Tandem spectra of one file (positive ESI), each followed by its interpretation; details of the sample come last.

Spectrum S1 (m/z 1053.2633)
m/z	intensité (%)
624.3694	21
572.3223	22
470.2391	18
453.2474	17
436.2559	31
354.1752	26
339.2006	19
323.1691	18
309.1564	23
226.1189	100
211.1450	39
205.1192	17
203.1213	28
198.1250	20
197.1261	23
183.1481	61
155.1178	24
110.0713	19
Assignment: Small ions: 110.0713 C5H8N3+. Often a marker: 110.0713 (histidine immonium); isomers are possible. No formula scored well. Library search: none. RT = 5.2 min

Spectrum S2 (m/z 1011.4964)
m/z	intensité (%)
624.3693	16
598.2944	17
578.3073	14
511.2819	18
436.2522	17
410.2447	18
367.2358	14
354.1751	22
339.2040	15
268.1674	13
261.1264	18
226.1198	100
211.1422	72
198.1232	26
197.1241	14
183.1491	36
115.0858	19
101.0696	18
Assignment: No formula scored well. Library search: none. RT = 5.3 min

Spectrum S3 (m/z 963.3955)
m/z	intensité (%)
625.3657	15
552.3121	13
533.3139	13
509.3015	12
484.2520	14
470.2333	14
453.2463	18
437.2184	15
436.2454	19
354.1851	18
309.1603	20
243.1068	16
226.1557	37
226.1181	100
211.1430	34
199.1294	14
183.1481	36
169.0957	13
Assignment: No formula scored well. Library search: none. RT = 5.4 min

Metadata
Sample origin: Homo sapiens
Instrument: maXis
Study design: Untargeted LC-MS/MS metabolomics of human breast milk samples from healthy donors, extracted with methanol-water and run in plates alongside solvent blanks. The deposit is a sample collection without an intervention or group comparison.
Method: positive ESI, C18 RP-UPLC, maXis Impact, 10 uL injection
Material: breast milk
Clinical group: healthy
Extract: methanol-water (4:1)
MassIVE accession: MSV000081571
